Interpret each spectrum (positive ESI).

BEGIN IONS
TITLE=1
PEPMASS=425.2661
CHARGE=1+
57.0343 74 C3H5O+
57.0705 34
59.0499 999 C3H7O+
69.0706 12
71.0861 28
85.1017 26
89.0602 70
99.0808 12
101.0602 153 C5H9O2+
104.1073 28
115.0756 29
117.0912 193 C6H13O2+
133.0858 39
161.0291 11
163.0275 25
175.1334 24
266.2484 33
281.1335 10
285.2420 26
322.2290 24
323.2273 12
365.1940 68
425.2671 117 C25H38NaO4+ precursor
END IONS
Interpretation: Best ion formula, uncertain: C25H38NaO4+. This ion alone may not settle the call. Confidence 0.67. RT = 25.9 min

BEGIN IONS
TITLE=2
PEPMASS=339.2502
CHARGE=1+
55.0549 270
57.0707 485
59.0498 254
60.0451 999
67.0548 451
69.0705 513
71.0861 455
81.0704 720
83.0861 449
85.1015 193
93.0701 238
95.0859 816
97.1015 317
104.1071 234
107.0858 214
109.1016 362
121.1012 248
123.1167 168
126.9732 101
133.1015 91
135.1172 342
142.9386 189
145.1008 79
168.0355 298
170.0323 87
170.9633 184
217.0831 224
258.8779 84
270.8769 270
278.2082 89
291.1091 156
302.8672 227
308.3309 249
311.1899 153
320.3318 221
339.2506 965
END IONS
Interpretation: Small ions: 135.1172 C10H15+, 133.1015 C10H13+, 123.1167 C9H15+, 121.1012 C9H13+, 109.1016 C8H13+, 107.0858 C8H11+, 104.1071 C5H14NO+, 97.1015 C7H13+, 95.0859 C7H11+, 93.0701 C7H9+, 85.1015 C6H13+, 83.0861 C6H11+, 81.0704 C6H9+, 71.0861 C5H11+, 69.0705 C5H9+, 67.0548 C5H7+, 60.0451 C2H6NO+, 59.0498 C3H7O+, 55.0549 C4H7+. RT = 24.7 min

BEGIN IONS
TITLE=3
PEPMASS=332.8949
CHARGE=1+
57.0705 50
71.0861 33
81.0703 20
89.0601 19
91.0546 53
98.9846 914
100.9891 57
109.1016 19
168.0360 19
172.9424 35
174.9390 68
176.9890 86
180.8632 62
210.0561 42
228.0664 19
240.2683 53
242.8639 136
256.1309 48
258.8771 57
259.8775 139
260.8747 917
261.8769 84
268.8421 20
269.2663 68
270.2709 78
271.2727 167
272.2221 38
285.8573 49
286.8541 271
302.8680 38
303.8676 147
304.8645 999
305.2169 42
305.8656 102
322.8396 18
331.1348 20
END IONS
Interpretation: Reads as inorganic or metal-containing ion. Confidence 0.80. RT = 25.9 min

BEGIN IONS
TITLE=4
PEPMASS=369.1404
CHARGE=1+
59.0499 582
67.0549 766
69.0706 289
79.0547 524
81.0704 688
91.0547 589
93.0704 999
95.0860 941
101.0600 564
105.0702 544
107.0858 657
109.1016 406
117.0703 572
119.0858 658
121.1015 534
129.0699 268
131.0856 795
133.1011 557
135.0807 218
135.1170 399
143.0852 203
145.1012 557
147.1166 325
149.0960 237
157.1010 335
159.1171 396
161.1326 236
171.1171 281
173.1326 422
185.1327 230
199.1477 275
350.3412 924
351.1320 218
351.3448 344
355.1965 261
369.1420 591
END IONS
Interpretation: Mass differences fit H2O to 351.1320. Small ions: 173.1326 C13H17+, 171.1171 C13H15+, 161.1326 C12H17+, 159.1171 C12H15+, 157.1010 C12H13+, 145.1012 C11H13+, 135.1170 C10H15+, 135.0807 C9H11O+, 133.1011 C10H13+, 131.0856 C10H11+, 129.0699 C10H9+, 121.1015 C9H13+, 119.0858 C9H11+, 117.0703 C9H9+, 109.1016 C8H13+, 107.0858 C8H11+, 105.0702 C8H9+, 101.0600 C5H9O2+, 95.0860 C7H11+, 93.0704 C7H9+, 91.0547 C7H7+, 81.0704 C6H9+, 79.0547 C6H7+, 69.0706 C5H9+, 67.0549 C5H7+. RT = 25.9 min

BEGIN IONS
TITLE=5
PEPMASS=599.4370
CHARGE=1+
57.0343 51 C3H5O+
57.0707 54 C4H9+
59.0499 999 C3H7O+
71.0860 42 C5H11+
86.0968 90
87.0445 39
89.0602 168 C4H9O2+
90.9771 36
101.0603 301 C5H9O2+
104.1072 291
117.0916 217 C6H13O2+
133.0866 74 C6H13O3+
136.1551 37
272.7782 40
273.1086 52
308.8544 37
END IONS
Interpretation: [M+H]+ of C30H62O11; a weak lead is CC(O)COC(C)COC(C)COC(C)COC(C)COCC(C)OCC(C)OCC(C)OCC(C)OCC(C)O or something close to it. Confidence 0.51. RT = 25.8 min.
Candidates for C30H62O11 [M+H]+, with the chance of each: PPG (10), CC(O)COC(C)COC(C)COC(C)COC(C)COC(C)COC(C)COC(C)COC(C)COC(C)CO 0.30 | CC(O)COC(C)COC(C)COC(C)COC(C)COCC(C)OCC(C)OCC(C)OCC(C)OCC(C)O 0.09 | not listed 0.61

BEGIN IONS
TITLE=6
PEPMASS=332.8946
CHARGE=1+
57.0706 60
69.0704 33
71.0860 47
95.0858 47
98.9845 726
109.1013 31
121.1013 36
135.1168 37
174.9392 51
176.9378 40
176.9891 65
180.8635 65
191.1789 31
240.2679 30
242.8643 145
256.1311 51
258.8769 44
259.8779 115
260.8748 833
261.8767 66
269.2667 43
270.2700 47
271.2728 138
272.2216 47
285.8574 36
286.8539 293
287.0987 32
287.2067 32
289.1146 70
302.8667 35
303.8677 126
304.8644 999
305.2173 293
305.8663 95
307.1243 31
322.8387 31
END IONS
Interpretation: Reads as inorganic or metal-containing ion. Confidence 0.80. RT = 25.1 min

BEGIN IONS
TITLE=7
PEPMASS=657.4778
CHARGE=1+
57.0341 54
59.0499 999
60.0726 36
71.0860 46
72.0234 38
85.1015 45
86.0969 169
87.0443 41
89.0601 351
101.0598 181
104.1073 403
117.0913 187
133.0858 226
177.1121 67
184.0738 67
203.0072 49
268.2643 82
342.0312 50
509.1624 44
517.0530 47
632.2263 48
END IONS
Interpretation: Small ions: 117.0913 C6H13O2+, 104.1073 C5H14NO+, 101.0598 C5H9O2+, 89.0601 C4H9O2+, 86.0969 C5H12N+, 57.0341 C3H5O+. RT = 25.7 min

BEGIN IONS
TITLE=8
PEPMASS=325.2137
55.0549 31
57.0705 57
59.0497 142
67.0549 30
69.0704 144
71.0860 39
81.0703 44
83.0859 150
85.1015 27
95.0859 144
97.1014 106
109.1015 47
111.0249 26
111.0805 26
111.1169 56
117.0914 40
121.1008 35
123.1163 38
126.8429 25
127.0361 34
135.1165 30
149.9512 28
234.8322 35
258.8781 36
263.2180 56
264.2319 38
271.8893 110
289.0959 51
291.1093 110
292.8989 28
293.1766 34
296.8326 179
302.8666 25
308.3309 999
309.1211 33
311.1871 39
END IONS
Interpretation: Small ions: 111.1169 C8H15+, 97.1014 C7H13+, 95.0859 C7H11+, 83.0859 C6H11+, 69.0704 C5H9+, 59.0497 C3H7O+, 57.0705 C4H9+. RT = 25.8 min

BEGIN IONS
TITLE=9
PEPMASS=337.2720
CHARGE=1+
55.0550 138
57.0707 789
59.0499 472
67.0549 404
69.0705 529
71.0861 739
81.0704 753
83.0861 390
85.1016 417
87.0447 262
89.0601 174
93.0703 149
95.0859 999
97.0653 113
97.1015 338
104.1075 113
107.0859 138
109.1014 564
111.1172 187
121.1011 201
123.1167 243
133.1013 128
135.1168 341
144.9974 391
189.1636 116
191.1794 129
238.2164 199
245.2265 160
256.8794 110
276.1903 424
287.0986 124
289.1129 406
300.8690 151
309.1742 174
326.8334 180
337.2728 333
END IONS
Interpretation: Small ions: 135.1168 C10H15+, 133.1013 C10H13+, 123.1167 C9H15+, 121.1011 C9H13+, 111.1172 C8H15+, 109.1014 C8H13+, 107.0859 C8H11+, 104.1075 C5H14NO+, 97.1015 C7H13+, 97.0653 C6H9O+, 95.0859 C7H11+, 93.0703 C7H9+, 89.0601 C4H9O2+, 87.0447 C4H7O2+, 85.1016 C6H13+, 83.0861 C6H11+, 81.0704 C6H9+, 71.0861 C5H11+, 69.0705 C5H9+, 67.0549 C5H7+, 59.0499 C3H7O+. RT = 25.1 min

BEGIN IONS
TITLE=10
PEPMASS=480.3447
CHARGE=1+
57.0706 27
60.0814 24
66.9323 38
69.0704 25
71.0860 22
81.0703 20
83.0860 22
85.1018 11
86.0970 66 C5H12N+
89.0600 34
104.1073 999 C5H14NO+
105.1106 28
124.9998 32
168.0782 178 C5H15NO3P+
184.0733 123 C5H15NO4P+
289.1147 47
291.1113 27
293.1102 25
305.2185 21
307.1241 29
309.2425 22
339.2870 19
441.0813 25
462.3348 26
466.0640 10
467.0589 39
480.3457 84 C24H51NO6P+ precursor
END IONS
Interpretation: Likely formula C24H50NO6P ([M+H]+, ion C24H51NO6P+). Confidence 0.95. RT = 25.0 min

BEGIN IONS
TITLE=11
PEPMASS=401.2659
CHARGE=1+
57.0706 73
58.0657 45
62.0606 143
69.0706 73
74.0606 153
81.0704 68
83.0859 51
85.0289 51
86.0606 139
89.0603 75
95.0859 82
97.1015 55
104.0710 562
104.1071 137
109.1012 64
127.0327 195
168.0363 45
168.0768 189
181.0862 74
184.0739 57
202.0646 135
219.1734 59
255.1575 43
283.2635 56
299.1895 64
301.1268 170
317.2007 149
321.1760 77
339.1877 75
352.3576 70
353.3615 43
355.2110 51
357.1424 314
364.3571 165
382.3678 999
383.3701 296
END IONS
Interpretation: Best ion formula, uncertain: C23H38NaO4+. This ion alone may not settle the call. RT = 24.7 min

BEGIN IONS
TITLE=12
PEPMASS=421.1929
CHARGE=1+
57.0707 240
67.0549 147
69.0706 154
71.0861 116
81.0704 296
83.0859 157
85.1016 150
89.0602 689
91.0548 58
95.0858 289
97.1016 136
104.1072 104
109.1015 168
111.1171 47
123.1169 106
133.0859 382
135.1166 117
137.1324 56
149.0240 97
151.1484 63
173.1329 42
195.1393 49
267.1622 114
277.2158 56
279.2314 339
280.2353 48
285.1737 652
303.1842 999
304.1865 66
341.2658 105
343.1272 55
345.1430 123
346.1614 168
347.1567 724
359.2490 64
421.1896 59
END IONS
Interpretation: Mass differences fit C2H5NO2 to 346.1614. Small ions: 151.1484 C11H19+, 137.1324 C10H17+, 133.0859 C6H13O3+, 123.1169 C9H15+, 109.1015 C8H13+, 104.1072 C5H14NO+, 97.1016 C7H13+, 95.0858 C7H11+, 91.0548 C7H7+, 89.0602 C4H9O2+, 85.1016 C6H13+, 83.0859 C6H11+, 81.0704 C6H9+, 71.0861 C5H11+, 69.0706 C5H9+, 67.0549 C5H7+. RT = 24.7 min

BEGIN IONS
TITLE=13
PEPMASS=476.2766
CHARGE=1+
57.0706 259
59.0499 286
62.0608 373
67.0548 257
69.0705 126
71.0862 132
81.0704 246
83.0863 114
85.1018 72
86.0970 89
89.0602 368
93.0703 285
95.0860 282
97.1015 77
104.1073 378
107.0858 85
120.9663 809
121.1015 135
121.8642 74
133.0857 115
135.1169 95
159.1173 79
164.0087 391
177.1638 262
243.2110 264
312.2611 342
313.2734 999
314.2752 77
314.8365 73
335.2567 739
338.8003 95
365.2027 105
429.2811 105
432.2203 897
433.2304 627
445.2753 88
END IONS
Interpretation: Small ions: 159.1173 C12H15+, 135.1169 C10H15+, 121.1015 C9H13+, 107.0858 C8H11+, 104.1073 C5H14NO+, 97.1015 C7H13+, 95.0860 C7H11+, 93.0703 C7H9+, 89.0602 C4H9O2+, 86.0970 C5H12N+, 85.1018 C6H13+, 83.0863 C6H11+, 81.0704 C6H9+, 71.0862 C5H11+, 69.0705 C5H9+, 67.0548 C5H7+, 62.0608 C2H8NO+, 59.0499 C3H7O+. RT = 24.4 min

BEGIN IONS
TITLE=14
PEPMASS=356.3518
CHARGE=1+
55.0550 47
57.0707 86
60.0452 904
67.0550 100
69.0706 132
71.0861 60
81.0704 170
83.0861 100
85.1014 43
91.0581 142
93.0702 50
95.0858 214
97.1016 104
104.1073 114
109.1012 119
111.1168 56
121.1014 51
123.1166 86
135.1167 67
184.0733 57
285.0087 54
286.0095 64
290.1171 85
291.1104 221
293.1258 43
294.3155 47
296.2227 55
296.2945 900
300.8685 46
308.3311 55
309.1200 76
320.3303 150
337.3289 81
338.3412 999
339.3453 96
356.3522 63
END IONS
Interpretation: Likely formula C22H45NO2 ([M+H]+, ion C22H46NO2+). RT = 25.7 min

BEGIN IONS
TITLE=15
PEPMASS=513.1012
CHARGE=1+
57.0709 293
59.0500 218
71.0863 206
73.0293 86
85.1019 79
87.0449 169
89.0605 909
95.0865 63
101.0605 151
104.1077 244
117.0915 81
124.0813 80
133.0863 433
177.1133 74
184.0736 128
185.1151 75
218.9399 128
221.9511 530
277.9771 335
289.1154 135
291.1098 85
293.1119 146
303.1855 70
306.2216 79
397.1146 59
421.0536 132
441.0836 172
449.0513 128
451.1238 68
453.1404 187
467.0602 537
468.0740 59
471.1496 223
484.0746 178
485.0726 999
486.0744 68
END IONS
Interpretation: Mass differences fit C2H4 to 485.0726, C2H6O to 467.0602. Small ions: 133.0863 C6H13O3+, 117.0915 C6H13O2+, 104.1077 C5H14NO+, 101.0605 C5H9O2+, 89.0605 C4H9O2+, 85.1019 C6H13+. RT = 25.0 min

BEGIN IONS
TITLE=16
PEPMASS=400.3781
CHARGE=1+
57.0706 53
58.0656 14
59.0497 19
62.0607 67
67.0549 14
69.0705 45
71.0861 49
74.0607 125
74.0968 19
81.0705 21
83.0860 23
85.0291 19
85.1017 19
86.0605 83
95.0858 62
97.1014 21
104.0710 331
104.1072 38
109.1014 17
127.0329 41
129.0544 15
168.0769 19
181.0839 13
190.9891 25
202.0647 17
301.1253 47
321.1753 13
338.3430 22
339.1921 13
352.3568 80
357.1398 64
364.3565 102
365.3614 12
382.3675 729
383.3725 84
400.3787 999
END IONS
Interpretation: Likely formula C24H49NO3 ([M+H]+, ion C24H50NO3+). RT = 24.8 min

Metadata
Organism: Bathymodiolus puteoserpentis
Acquired on: Q Exactive
Preparation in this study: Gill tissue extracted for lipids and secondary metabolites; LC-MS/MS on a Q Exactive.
Material: gill tissue
Study: Bathymodiolus comp
